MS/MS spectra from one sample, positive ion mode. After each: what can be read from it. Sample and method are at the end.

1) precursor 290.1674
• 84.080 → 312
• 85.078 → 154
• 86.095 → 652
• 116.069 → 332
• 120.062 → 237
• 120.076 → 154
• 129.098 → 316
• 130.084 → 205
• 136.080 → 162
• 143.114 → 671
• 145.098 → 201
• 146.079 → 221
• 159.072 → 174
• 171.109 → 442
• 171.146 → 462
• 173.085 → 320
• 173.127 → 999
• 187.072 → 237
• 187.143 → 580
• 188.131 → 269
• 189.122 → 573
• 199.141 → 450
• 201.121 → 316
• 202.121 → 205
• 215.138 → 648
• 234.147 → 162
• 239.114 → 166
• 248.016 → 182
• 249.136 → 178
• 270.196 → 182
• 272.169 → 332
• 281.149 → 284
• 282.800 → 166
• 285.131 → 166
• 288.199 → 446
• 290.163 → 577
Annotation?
Fragments with one fitting formula: 146.079 C6H12NO3+, 116.069 C5H10NO2+, 86.095 C5H12N+, 84.080 C5H10N+. Commonly read as 86.095 (leucine or isoleucine immonium), 84.080 (lysine or pipecolate immonium), though other structures fit. Formula: undetermined. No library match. Eluted at 92 s.

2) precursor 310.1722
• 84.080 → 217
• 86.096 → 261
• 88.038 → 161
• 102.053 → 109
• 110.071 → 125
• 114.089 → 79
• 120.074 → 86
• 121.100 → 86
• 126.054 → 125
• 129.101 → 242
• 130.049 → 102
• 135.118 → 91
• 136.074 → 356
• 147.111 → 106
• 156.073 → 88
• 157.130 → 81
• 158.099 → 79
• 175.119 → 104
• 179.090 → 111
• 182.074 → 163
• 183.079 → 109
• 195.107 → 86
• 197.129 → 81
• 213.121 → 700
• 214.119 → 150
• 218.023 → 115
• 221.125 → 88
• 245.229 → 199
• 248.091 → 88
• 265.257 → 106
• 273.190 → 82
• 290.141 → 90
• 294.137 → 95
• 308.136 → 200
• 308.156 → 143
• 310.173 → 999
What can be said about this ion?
Tentatively Pro-Pro-Pro, O=C(O)C1CCCN1C(=O)C1CCCN1C(=O)C1CCCN1 or a related isomer (C15H23N3O4, [M+H]+). This scan alone may not settle the call. Confidence 0.53. Eluted at 93 s.
Peak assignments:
- 310.173: C15H24N3O4+ (precursor)
- 221.125: C12H17N2O2+
- 213.121: C10H17N2O3+
- 183.079: C13H11O+
- 147.111: C6H15N2O2+
- 136.074: C8H10NO+
- 130.049: C5H8NO3+
- 129.101: C6H13N2O+
- 126.054: C6H8NO2+
- 121.100: C9H13+
- 120.074: C3H10N3O2+
- 114.089: C6H12NO+
- 110.071: C5H8N3+
- 102.053: C4H8NO2+
- 88.038: C3H6NO2+
- 86.096: C5H12N+
- 84.080: C5H10N+
Chance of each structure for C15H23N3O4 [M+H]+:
- Pro-Pro-Pro, O=C(O)C1CCCN1C(=O)C1CCCN1C(=O)C1CCCN1 0.53
- none of these 0.47

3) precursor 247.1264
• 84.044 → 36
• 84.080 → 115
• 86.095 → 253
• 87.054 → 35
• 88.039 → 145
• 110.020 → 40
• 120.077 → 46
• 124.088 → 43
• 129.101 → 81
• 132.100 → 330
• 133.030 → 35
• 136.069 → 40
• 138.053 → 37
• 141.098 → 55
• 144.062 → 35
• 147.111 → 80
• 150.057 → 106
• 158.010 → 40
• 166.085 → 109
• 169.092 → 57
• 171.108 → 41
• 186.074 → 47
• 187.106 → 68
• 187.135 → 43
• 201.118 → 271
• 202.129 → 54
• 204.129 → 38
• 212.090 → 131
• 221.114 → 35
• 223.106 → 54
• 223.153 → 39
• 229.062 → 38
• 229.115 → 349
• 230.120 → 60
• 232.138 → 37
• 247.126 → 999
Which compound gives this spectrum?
Tentatively aspartylleucine, CC(C)CC(NC(=O)C(N)CC(=O)O)C(=O)O or a related isomer (C10H18N2O5, [M+H]+). Class: Carboxylic acids and derivatives. Confidence 0.56. Eluted at 94 s.
Peak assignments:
- 247.126: C10H19N2O5+ (precursor)
- 229.115: C10H17N2O4+
- 212.090: C10H14NO4+
- 187.106: C8H15N2O3+
- 186.074: C8H12NO4+
- 166.085: C9H12NO2+
- 147.111: C6H15N2O2+
- 138.053: C7H8NO2+
- 132.100: C6H14NO2+
- 129.101: C6H13N2O+
- 88.039: C3H6NO2+
- 87.054: C3H7N2O+
- 86.095: C5H12N+
- 84.080: C5H10N+
- 84.044: C4H6NO+
Chance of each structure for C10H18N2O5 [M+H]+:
- aspartylleucine, CC(C)CC(NC(=O)C(N)CC(=O)O)C(=O)O 0.56
- Asp-Ile, CCC(C)C(NC(=O)C(N)CC(=O)O)C(=O)O 0.11
- none of these 0.33

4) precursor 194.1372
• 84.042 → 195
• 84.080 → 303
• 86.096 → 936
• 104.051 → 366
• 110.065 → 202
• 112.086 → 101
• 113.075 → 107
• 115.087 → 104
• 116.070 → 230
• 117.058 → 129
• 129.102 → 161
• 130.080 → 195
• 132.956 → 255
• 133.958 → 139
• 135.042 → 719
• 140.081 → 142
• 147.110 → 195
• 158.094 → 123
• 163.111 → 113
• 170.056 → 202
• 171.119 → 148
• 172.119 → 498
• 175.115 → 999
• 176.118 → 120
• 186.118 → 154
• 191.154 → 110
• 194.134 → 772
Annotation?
Fragments with one fitting formula: 86.096 C5H12N+. Commonly read as 86.096 (leucine or isoleucine immonium), though other structures fit. Formula: undetermined. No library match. Eluted at 94 s.

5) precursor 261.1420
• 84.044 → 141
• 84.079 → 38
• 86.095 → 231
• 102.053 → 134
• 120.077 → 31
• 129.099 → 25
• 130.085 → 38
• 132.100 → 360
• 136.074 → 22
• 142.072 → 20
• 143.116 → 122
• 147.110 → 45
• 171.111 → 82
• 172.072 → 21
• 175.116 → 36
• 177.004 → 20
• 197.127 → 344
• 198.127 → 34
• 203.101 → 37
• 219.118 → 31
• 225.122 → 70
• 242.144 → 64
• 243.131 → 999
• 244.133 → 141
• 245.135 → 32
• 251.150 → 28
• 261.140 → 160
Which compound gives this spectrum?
Likely formula C11H20N2O5 ([M+H]+, ion C11H21N2O5+). Class: Carboxylic acids and derivatives. This scan alone may not settle the call. Confidence 0.84. Eluted at 96 s.
Peak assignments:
- 261.140: C11H21N2O5+ (precursor)
- 243.131: C11H19N2O4+
- 225.122: C11H17N2O3+
- 197.127: C10H17N2O2+
- 171.111: C8H15N2O2+
- 147.110: C6H15N2O2+
- 143.116: C7H15N2O+
- 132.100: C6H14NO2+
- 102.053: C4H8NO2+
- 86.095: C5H12N+
- 84.044: C4H6NO+
Chance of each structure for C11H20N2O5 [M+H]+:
- Glu-Leu, CC(C)CC(NC(=O)C(N)CCC(=O)O)C(=O)O 0.05
- glutamylisoleucine, CCC(C)C(NC(=O)C(N)CCC(=O)O)C(=O)O 0.04
- gamma-Glutamylleucine, CC(C)CC(NC(=O)CCC(N)C(=O)O)C(=O)O 0.04
- none of these 0.87

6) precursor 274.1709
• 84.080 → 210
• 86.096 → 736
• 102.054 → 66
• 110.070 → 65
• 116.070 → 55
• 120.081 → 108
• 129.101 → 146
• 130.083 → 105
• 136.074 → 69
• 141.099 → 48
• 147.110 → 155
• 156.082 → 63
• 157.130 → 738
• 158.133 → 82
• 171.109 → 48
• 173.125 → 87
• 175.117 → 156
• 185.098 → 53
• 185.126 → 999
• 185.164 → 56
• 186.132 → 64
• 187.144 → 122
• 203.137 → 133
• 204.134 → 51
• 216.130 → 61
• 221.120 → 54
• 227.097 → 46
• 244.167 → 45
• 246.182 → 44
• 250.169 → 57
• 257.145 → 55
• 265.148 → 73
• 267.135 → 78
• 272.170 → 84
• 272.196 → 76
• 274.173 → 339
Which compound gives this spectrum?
Fragments with one fitting formula: 147.110 C6H15N2O2+, 86.096 C5H12N+. Commonly read as 86.096 (leucine or isoleucine immonium), though other structures fit. Formula: undetermined. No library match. Eluted at 97 s.

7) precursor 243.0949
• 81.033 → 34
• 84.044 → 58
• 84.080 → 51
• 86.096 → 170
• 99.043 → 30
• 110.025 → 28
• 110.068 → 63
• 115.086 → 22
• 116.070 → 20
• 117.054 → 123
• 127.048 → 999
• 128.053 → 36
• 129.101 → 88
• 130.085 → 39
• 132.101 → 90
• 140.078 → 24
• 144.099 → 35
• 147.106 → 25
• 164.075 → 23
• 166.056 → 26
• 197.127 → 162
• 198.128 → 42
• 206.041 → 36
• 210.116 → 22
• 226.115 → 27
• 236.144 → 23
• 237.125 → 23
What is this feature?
Likely Thymidine, Cc1cn(C2CC(O)C(CO)O2)c(=O)[nH]c1=O (C10H14N2O5, [M+H]+). Class: Pyrimidine nucleosides. Confidence 0.75. Eluted at 97 s.
Peak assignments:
- 129.101: C6H13N2O+
- 127.048: C5H7N2O2+
- 117.054: C5H9O3+
- 86.096: C5H12N+
- 84.080: C5H10N+
- 84.044: C4H6NO+
Chance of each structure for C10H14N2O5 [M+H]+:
- Thymidine, Cc1cn(C2CC(O)C(CO)O2)c(=O)[nH]c1=O 0.75
- CC=C1C(=O)NC(=O)N1C1CC(O)C(CO)O1 0.04
- none of these 0.21

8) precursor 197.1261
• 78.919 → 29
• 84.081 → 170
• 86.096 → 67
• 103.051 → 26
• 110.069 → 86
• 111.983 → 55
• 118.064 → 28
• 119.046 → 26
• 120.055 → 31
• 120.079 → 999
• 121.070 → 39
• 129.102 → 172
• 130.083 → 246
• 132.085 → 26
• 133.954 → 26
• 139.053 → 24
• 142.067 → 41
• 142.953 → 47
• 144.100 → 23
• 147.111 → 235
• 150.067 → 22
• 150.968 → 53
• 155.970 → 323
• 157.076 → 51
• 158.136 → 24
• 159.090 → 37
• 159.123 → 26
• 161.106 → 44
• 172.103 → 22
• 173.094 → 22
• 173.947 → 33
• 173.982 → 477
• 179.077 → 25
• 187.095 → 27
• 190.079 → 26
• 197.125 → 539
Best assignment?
Ion formula C10H17N2O2+; adduct and structure open. This scan alone may not settle the call. Confidence 0.90. Eluted at 100 s.
Peak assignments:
- 197.125: C10H17N2O2+ (precursor)
- 161.106: C10H13N2+
- 147.111: C6H15N2O2+
- 129.102: C6H13N2O+
- 120.079: C8H10N+
- 86.096: C5H12N+
- 84.081: C5H10N+

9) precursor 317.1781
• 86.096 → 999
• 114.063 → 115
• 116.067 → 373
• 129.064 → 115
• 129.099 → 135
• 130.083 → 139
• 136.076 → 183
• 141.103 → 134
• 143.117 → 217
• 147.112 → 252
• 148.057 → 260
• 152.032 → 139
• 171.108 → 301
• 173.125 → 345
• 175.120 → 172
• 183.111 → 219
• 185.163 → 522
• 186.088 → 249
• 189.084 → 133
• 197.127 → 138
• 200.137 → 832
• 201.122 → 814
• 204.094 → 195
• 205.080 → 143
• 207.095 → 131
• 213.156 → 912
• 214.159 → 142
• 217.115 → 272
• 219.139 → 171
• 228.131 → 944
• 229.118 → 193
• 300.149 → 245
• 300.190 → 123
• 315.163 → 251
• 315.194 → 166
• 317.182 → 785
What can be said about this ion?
Likely formula C13H24N4O5 ([M+H]+, ion C13H25N4O5+). This scan alone may not settle the call. Confidence 0.86. Eluted at 100 s.
Peak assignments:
- 317.182: C13H25N4O5+ (precursor)
- 228.131: C10H18N3O3+
- 217.115: C9H17N2O4+
- 213.156: C11H21N2O2+
- 207.095: C7H15N2O5+
- 205.080: C7H13N2O5+
- 204.094: C7H14N3O4+
- 201.122: C9H17N2O3+
- 200.137: C9H18N3O2+
- 197.127: C10H17N2O2+
- 189.084: C7H13N2O4+
- 185.163: C10H21N2O+
- 183.111: C9H15N2O2+
- 175.120: C11H15N2+
- 152.032: C7H6NO3+
- 147.112: C6H15N2O2+
- 143.117: C7H15N2O+
- 136.076: C8H10NO+
- 129.064: C5H9N2O2+
- 86.096: C5H12N+

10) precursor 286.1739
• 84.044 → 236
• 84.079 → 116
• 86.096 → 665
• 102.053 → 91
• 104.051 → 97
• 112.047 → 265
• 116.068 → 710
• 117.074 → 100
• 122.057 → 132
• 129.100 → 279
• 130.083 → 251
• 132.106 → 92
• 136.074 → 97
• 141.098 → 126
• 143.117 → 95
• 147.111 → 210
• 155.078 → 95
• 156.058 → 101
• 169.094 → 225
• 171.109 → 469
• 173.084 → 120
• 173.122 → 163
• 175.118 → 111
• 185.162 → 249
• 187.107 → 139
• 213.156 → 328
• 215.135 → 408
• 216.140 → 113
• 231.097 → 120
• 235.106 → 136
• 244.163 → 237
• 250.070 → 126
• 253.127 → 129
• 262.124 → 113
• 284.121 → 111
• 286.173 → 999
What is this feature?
Likely formula C13H23N3O4 ([M+H]+, ion C13H24N3O4+). This scan alone may not settle the call. Confidence 0.85. Eluted at 101 s.
Peak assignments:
- 286.173: C13H24N3O4+ (precursor)
- 244.163: C11H22N3O3+
- 215.135: C10H19N2O3+
- 213.156: C11H21N2O2+
- 187.107: C8H15N2O3+
- 185.162: C10H21N2O+
- 147.111: C6H15N2O2+
- 143.117: C7H15N2O+
- 136.074: C8H10NO+
- 130.083: C6H12NO2+
- 129.100: C6H13N2O+
- 116.068: C5H10NO2+
- 102.053: C4H8NO2+
- 86.096: C5H12N+
- 84.079: C5H10N+
- 84.044: C4H6NO+

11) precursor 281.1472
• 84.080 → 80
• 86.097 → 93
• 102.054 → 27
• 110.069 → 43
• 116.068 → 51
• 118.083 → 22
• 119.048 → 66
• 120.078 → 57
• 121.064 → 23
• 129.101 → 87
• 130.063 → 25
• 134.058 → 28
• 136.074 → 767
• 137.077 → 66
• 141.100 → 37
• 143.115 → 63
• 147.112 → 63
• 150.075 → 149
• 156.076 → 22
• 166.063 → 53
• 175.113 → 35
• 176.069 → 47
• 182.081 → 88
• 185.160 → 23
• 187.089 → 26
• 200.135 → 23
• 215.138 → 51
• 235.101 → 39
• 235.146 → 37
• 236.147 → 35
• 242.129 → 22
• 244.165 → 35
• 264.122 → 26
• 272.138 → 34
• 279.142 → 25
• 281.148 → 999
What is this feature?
Likely Tyrosyl-Valine, CC(C)C(NC(=O)C(N)Cc1ccc(O)cc1)C(=O)O or a close isomer (C14H20N2O4, [M+H]+). Confidence 0.80. Eluted at 102 s.
Peak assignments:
- 215.138: C10H19N2O3+
- 176.069: C10H10NO2+
- 166.063: C12H8N+
- 150.075: C5H12NO4+
- 147.112: C6H15N2O2+
- 141.100: C7H13N2O+
- 136.074: C8H10NO+
- 129.101: C6H13N2O+
- 120.078: C8H10N+
- 119.048: C8H7O+
- 86.097: C5H12N+
- 84.080: C5H10N+
Chance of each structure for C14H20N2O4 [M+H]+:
- Tyrosyl-Valine, CC(C)C(NC(=O)C(N)Cc1ccc(O)cc1)C(=O)O 0.80
- none of these 0.20

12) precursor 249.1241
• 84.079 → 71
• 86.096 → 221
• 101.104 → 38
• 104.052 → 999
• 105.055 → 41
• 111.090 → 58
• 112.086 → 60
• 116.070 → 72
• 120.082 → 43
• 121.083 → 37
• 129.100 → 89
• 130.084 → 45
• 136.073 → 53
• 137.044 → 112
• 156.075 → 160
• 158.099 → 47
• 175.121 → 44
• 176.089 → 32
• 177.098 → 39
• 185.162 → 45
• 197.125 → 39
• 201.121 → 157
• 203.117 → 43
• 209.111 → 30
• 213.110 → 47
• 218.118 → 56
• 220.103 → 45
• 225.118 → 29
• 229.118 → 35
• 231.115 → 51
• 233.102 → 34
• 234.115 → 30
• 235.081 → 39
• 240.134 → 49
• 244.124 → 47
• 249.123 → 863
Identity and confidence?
Tentatively met-val, CSCCC(N)C(=O)NC(C(=O)O)C(C)C or a related isomer (C10H20N2O3S, [M+H]+). Class: Carboxylic acids and derivatives. Confidence 0.51. Eluted at 102 s.
Peak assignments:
- 249.123: C10H21N2O3S+ (precursor)
- 231.115: C10H19N2O2S+
- 201.121: C9H17N2O3+
- 185.162: C10H21N2O+
- 158.099: C8H16NS+
- 130.084: C6H12NO2+
- 129.100: C6H13N2O+
- 120.082: C5H14NS+
- 116.070: C5H10NO2+
- 111.090: C6H11N2+
- 104.052: C4H10NS+
- 86.096: C5H12N+
- 84.079: C5H10N+
Chance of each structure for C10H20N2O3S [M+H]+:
- met-val, CSCCC(N)C(=O)NC(C(=O)O)C(C)C 0.51
- none of these 0.49

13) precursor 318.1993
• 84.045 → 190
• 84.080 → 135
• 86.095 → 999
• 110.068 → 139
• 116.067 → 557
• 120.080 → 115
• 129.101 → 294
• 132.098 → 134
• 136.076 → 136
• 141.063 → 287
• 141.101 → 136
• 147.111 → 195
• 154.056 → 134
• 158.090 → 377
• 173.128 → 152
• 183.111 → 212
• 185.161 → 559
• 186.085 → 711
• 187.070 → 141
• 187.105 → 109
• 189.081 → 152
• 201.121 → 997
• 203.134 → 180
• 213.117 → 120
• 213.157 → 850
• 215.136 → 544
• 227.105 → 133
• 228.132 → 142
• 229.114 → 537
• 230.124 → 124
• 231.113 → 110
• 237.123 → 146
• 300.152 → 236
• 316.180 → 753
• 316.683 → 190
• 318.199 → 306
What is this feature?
Ion formula probably C14H28N3O5+. This scan alone may not settle the call. Confidence 0.79. Eluted at 103 s.
Peak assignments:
- 318.199: C14H28N3O5+ (precursor)
- 237.123: C12H17N2O3+
- 229.114: C10H17N2O4+
- 228.132: C10H18N3O3+
- 215.136: C10H19N2O3+
- 213.157: C11H21N2O2+
- 201.121: C9H17N2O3+
- 187.105: C8H15N2O3+
- 187.070: C7H11N2O4+
- 186.085: C7H12N3O3+
- 183.111: C9H15N2O2+
- 173.128: C8H17N2O2+
- 158.090: C6H12N3O2+
- 147.111: C6H15N2O2+
- 141.101: C7H13N2O+
- 141.063: C6H9N2O2+
- 136.076: C8H10NO+
- 129.101: C6H13N2O+
- 120.080: C8H10N+
- 86.095: C5H12N+
- 84.080: C5H10N+
- 84.045: C4H6NO+
Chance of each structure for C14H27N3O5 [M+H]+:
- Val-Leu-Ser, CC(C)CC(NC(=O)C(N)C(C)C)C(=O)NC(CO)C(=O)O 0.10
- Val-Ile-Ser, CCC(C)C(NC(=O)C(N)C(C)C)C(=O)NC(CO)C(=O)O 0.08
- Leu-Val-Ser, CC(C)CC(N)C(=O)NC(C(=O)NC(CO)C(=O)O)C(C)C 0.07
- Ile-Val-Ser, CCC(C)C(N)C(=O)NC(C(=O)NC(CO)C(=O)O)C(C)C 0.06
- Ile-Ser-Val, CCC(C)C(N)C(=O)NC(CO)C(=O)NC(C(=O)O)C(C)C 0.04
- none of these 0.65

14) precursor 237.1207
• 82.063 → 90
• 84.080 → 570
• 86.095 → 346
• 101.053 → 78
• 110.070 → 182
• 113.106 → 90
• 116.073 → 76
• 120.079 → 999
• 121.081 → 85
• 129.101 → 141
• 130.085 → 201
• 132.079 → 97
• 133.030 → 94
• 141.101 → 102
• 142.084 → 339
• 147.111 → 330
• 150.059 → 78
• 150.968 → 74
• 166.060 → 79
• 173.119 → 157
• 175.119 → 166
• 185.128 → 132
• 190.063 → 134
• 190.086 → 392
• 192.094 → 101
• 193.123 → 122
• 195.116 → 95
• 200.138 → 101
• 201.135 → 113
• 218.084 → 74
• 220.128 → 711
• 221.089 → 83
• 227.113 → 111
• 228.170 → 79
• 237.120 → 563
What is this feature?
Likely formula C12H16N2O3 ([M+H]+, ion C12H17N2O3+). Class: Carboxylic acids and derivatives. This scan alone may not settle the call. Confidence 0.88. Eluted at 103 s.
Peak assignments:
- 237.120: C12H17N2O3+ (precursor)
- 221.089: C11H13N2O3+
- 190.086: C11H12NO2+
- 142.084: C7H12NO2+
- 141.101: C7H13N2O+
- 132.079: C9H10N+
- 130.085: C6H12NO2+
- 129.101: C6H13N2O+
- 120.079: C8H10N+
- 113.106: C6H13N2+
- 86.095: C5H12N+
- 84.080: C5H10N+
- 82.063: C5H8N+

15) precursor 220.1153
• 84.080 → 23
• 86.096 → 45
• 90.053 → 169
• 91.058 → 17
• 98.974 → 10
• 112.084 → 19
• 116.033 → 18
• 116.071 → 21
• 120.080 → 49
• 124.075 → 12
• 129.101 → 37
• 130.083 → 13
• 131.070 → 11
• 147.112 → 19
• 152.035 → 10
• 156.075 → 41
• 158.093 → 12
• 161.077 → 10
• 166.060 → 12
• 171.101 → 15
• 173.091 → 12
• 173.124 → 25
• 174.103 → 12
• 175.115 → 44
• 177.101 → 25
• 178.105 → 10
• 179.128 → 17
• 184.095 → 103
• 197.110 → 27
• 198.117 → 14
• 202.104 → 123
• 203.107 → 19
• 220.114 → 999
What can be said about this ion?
Ion formula probably C9H18NO5+. Confidence 0.86. Eluted at 104 s.
Peak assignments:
- 220.114: C9H18NO5+ (precursor)
- 202.104: C9H16NO4+
- 184.095: C9H14NO3+
- 131.070: C6H11O3+
- 124.075: C7H10NO+
- 120.080: C8H10N+
- 116.071: C5H10NO2+
- 116.033: C4H6NO3+
- 90.053: C3H8NO2+
- 86.096: C5H12N+
- 84.080: C5H10N+
Chance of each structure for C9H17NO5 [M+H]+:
- pantothenic acid, CC(C)(CO)C(O)C(=O)NCCC(=O)O 0.35
- none of these 0.65

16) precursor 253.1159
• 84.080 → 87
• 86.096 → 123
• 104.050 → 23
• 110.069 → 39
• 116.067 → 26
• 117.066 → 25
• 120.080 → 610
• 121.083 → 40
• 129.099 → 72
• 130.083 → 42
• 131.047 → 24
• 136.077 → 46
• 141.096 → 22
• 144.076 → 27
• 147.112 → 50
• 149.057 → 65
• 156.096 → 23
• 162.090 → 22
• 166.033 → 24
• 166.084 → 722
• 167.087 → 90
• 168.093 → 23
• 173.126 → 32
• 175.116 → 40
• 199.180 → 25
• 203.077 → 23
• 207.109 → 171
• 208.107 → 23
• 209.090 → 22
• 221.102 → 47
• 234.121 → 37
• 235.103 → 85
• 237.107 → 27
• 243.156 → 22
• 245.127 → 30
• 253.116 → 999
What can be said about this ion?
Likely Ser-phe, NC(CO)C(=O)NC(Cc1ccccc1)C(=O)O or a close isomer (C12H16N2O4, [M+H]+). Confidence 0.72. Eluted at 104 s.
Peak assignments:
- 253.116: C12H17N2O4+ (precursor)
- 166.084: C9H12NO2+
- 149.057: C9H9O2+
- 120.080: C8H10N+
- 86.096: C5H12N+
- 84.080: C5H10N+
Chance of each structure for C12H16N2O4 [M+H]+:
- Ser-phe, NC(CO)C(=O)NC(Cc1ccccc1)C(=O)O 0.72
- none of these 0.28

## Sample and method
Source: Mus musculus
Mass spectrometer: maXis
Preparation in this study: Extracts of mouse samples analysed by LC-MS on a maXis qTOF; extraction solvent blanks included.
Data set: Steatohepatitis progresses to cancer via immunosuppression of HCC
Keywords: HCC, NAFLD, NASH
